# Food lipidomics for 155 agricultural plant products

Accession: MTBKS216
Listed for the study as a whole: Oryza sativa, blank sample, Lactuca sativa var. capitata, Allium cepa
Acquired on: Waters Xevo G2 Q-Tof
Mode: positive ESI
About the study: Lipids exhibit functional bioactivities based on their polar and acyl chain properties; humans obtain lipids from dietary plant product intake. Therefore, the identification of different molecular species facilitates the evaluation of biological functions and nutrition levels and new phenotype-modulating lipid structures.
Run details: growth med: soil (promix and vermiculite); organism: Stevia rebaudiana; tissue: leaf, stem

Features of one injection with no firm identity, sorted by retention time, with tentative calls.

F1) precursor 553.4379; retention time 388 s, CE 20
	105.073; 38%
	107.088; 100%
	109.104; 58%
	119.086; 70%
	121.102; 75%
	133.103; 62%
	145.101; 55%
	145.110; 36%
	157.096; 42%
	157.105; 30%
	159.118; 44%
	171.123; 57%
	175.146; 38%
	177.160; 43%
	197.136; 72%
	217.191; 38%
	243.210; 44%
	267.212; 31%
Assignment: Ion formula probably C40H57O+. This scan alone may not settle the call. Some main peaks are unassigned, so the spectrum may be mixed.

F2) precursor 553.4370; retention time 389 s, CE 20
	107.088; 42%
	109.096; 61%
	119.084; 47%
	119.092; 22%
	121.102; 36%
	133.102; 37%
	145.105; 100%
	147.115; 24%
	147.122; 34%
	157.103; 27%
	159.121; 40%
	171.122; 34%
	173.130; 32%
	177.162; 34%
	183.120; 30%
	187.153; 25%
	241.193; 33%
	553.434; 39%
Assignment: Ion formula probably C40H57O+. This scan alone may not settle the call. Some main peaks are unassigned, so the spectrum may be mixed.

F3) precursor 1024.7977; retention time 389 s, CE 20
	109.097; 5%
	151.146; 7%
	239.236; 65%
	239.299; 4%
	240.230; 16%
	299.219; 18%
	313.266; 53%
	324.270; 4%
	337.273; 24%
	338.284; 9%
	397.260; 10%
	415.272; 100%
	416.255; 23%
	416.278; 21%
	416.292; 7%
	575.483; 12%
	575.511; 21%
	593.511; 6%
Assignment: Composition C59H110NO12+; not identified further. Class: Organooxygen compounds. This scan alone may not settle the call. Estimated probability 0.95.
Peak formulas, by exact mass: m/z 593.511 C37H69O5+; m/z 575.483 C33H67O7+; m/z 397.260 C22H37O6+; m/z 338.284 C24H36N+; m/z 337.273 C21H37O3+; m/z 324.270 C23H34N+; m/z 299.219 C17H31O4+; m/z 240.230 C15H30NO+; m/z 239.236 C16H31O+

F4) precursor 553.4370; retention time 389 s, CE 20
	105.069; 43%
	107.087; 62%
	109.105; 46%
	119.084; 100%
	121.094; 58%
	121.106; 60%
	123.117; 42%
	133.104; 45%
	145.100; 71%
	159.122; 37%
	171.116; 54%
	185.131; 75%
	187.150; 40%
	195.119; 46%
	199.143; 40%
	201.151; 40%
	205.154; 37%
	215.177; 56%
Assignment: Ion formula probably C40H57O+. This scan alone may not settle the call. Some main peaks are unassigned, so the spectrum may be mixed.

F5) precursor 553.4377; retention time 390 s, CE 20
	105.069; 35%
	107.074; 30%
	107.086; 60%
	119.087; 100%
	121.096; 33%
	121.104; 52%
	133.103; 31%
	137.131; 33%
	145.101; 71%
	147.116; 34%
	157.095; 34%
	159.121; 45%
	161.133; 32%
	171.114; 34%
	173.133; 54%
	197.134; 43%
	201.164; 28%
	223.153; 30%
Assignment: Ion formula probably C40H57O+. This scan alone may not settle the call. Estimated probability 0.84.
Ranked candidates for C40H56O [M+H]+: beta-Cryptoxanthin, CC(C=CC=C(C)C=CC1=C(C)CCCC1(C)C)=CC=CC=C(C)C=CC=C(C)C=CC1=C(C)CC(O)CC1(C)C 19%; Rubixanthin, CC(C)=CCCC(C)=CC=CC(C)=CC=CC(C)=CC=CC=C(C)C=CC=C(C)C=CC1=C(C)CC(O)CC1(C)C 10%; Zeinoxanthin, CC(C=CC=C(C)C=CC1=C(C)CC(O)CC1(C)C)=CC=CC=C(C)C=CC=C(C)C=CC1C(C)=CCCC1(C)C 6%; Mutatochrome, CC(C=CC=C(C)C=CC1=C(C)CCCC1(C)C)=CC=CC=C(C)C=CC=C(C)C1C=C2C(C)(C)CCCC2(C)O1 6%; none of these 59%
Peak formulas, by exact mass: m/z 201.164 C15H21+; m/z 197.134 C15H17+; m/z 173.133 C13H17+; m/z 161.133 C12H17+; m/z 147.116 C11H15+; m/z 145.101 C11H13+; m/z 137.131 C10H17+; m/z 119.087 C9H11+; m/z 107.086 C8H11+; m/z 105.069 C8H9+

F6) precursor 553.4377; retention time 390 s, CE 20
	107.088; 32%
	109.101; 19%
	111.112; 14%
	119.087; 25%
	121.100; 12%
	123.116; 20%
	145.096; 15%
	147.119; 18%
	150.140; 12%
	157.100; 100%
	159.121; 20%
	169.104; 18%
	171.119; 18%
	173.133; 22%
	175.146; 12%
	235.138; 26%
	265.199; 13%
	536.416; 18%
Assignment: Ion formula probably C40H57O+. This scan alone may not settle the call. Some main peaks are unassigned, so the spectrum may be mixed.

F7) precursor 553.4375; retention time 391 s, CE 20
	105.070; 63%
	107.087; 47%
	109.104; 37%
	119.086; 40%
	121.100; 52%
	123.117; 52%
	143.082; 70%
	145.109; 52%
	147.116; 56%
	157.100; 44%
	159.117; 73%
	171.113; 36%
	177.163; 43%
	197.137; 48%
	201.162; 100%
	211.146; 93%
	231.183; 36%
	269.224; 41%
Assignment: Ion formula probably C40H57O+. This scan alone may not settle the call. Some main peaks are unassigned, so the spectrum may be mixed.

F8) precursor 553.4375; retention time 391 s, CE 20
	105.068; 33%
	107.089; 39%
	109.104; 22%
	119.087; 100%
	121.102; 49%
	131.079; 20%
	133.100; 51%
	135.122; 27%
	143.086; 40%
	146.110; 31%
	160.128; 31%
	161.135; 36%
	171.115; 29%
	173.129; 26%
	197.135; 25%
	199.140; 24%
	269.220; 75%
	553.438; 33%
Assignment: Ion formula probably C40H57O+. This scan alone may not settle the call. Some main peaks are unassigned, so the spectrum may be mixed.

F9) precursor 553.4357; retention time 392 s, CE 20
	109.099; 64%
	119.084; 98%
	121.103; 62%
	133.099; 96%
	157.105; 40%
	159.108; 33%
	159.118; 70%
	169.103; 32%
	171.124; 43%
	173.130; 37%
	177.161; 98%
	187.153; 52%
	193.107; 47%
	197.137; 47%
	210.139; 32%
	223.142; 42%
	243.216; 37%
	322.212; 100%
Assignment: Ion formula probably C40H57O+. This scan alone may not settle the call. Some main peaks are unassigned, so the spectrum may be mixed.

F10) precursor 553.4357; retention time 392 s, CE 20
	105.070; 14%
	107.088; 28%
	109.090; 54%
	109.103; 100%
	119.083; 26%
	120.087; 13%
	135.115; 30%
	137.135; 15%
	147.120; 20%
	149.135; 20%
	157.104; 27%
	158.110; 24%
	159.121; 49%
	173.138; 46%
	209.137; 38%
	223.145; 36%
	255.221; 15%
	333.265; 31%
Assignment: Ion formula probably C40H57O+. This scan alone may not settle the call. Some main peaks are unassigned, so the spectrum may be mixed.

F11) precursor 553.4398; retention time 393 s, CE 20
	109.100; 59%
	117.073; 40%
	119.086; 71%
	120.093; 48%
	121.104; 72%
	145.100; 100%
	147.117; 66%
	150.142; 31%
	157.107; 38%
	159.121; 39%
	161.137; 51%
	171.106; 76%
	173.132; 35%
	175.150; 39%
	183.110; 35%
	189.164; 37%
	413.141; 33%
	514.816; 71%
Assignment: Ion formula probably C40H57O+. This scan alone may not settle the call. Some main peaks are unassigned, so the spectrum may be mixed.

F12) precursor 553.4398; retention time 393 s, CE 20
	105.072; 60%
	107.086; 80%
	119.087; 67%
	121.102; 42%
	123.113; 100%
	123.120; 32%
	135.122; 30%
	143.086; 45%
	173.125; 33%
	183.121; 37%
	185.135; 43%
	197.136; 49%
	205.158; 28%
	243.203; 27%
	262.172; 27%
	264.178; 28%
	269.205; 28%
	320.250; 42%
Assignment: Ion formula probably C40H57O+. This scan alone may not settle the call. Some main peaks are unassigned, so the spectrum may be mixed.

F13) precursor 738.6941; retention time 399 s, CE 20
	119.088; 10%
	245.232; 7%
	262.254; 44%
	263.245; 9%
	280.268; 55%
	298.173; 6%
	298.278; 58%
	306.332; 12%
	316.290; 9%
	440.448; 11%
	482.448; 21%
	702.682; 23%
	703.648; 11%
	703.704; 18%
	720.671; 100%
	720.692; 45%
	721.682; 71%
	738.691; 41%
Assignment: Ion formula probably C46H92NO5+.

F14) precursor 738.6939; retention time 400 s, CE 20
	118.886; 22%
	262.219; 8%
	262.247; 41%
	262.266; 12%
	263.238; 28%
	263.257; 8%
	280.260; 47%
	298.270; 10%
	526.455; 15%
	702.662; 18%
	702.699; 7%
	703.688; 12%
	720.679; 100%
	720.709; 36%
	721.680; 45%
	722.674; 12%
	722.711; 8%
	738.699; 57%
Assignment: A weak lead: Cer 46:1;O4, C46H91NO5, [M+H]+. Estimated probability 0.54.
Peak formulas, by exact mass: m/z 738.699 precursor; m/z 720.679 C46H90NO4+; m/z 280.260 C18H34NO+; m/z 263.238 C18H31O+; m/z 262.219 C17H28NO+

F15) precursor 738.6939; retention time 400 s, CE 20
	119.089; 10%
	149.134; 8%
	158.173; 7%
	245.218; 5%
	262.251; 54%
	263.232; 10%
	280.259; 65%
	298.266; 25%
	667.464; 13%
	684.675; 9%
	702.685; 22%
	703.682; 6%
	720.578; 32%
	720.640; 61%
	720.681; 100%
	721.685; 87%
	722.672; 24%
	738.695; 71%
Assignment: Ion formula probably C46H92NO5+. Some main peaks are unassigned, so the spectrum may be mixed.

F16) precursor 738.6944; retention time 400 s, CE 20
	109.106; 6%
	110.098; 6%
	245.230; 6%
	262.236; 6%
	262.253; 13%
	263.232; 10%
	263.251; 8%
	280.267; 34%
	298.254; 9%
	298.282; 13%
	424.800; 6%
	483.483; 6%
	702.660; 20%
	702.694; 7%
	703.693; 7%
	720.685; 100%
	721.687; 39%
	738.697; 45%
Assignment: A weak lead: Cer 46:1;O4, C46H91NO5, [M+H]+. Estimated probability 0.58.
Peak formulas, by exact mass: m/z 738.697 precursor; m/z 720.685 C46H90NO4+; m/z 483.483 C31H63O3+; m/z 298.254 C21H32N+; m/z 280.267 C18H34NO+; m/z 262.253 C18H32N+; m/z 262.236 C14H32NO3+; m/z 110.098 C7H12N+

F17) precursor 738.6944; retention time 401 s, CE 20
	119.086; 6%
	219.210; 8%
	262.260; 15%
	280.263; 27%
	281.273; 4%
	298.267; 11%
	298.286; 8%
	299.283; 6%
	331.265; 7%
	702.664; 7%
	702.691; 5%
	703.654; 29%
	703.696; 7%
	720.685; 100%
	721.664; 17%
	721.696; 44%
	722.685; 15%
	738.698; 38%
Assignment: C46H92NO5+; most likely C46H91NO5 as [M+H]+. No structure assigned. Estimated probability 0.80.
Peak formulas, by exact mass: m/z 738.698 precursor; m/z 721.664 C46H89O5+; m/z 720.685 C46H90NO4+; m/z 703.654 C46H87O4+; m/z 331.265 C22H35O2+; m/z 280.263 C18H34NO+; m/z 219.210 C16H27+; m/z 119.086 C9H11+

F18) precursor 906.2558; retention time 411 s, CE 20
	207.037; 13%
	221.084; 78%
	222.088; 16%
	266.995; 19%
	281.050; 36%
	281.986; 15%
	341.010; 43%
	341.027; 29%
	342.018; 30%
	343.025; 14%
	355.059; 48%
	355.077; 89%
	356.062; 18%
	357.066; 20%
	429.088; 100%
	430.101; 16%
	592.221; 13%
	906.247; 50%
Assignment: Reads as siloxane background ion. This scan alone may not settle the call. Estimated probability 0.93.

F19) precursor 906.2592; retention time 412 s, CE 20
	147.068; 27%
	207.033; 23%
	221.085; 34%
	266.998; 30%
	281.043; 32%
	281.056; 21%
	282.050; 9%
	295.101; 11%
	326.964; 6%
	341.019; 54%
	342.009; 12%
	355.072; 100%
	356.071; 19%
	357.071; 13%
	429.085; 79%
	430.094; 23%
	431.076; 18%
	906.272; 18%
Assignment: Reads as siloxane background ion. This scan alone may not settle the call. Estimated probability 0.93.

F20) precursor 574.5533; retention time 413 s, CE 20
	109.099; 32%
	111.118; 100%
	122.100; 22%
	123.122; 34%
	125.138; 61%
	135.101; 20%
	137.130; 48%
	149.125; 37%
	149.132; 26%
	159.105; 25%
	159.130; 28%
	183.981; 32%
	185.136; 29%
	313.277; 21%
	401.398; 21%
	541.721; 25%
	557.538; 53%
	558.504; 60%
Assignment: Ion formula probably C38H72NO2+. This scan alone may not settle the call. Some main peaks are unassigned, so the spectrum may be mixed.

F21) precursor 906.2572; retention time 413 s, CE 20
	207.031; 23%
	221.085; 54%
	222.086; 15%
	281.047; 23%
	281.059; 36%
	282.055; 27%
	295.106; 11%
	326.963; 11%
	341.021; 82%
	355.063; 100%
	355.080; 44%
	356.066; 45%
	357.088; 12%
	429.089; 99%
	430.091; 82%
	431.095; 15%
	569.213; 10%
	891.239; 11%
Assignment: Reads as siloxane background ion. Estimated probability 0.95.

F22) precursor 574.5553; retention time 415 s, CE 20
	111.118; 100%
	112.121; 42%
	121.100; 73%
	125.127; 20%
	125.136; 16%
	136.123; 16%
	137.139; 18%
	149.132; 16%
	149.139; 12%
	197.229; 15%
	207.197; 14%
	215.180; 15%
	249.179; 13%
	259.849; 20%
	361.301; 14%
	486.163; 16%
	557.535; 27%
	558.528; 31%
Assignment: Ion formula probably C38H72NO2+. This scan alone may not settle the call. Estimated probability 0.79.
Peak formulas, by exact mass: m/z 558.528 C37H68NO2+; m/z 557.535 C38H69O2+; m/z 215.180 C16H23+; m/z 149.132 C11H17+; m/z 111.118 C8H15+

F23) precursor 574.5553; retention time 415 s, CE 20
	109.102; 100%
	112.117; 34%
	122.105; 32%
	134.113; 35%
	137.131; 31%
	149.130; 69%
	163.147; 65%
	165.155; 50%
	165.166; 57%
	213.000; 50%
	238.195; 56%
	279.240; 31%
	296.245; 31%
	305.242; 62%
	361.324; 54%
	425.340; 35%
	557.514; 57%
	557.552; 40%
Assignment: Ion formula probably C38H72NO2+. Some main peaks are unassigned, so the spectrum may be mixed.

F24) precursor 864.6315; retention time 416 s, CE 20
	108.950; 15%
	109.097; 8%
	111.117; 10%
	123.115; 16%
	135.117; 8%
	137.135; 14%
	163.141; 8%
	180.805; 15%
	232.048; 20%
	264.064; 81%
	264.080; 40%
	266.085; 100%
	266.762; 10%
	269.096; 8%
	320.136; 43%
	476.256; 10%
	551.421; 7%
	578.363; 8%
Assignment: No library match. Formula: undetermined. Low-mass fragments fit 111.117 C8H15+.

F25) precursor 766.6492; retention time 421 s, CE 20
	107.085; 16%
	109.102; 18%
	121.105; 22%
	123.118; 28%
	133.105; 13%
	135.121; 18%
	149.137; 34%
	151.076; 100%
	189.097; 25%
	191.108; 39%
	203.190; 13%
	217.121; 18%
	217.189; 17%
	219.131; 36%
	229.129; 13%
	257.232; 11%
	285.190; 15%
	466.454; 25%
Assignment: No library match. Formula: undetermined. Low-mass fragments fit 123.118 C9H15+, 109.102 C8H13+.
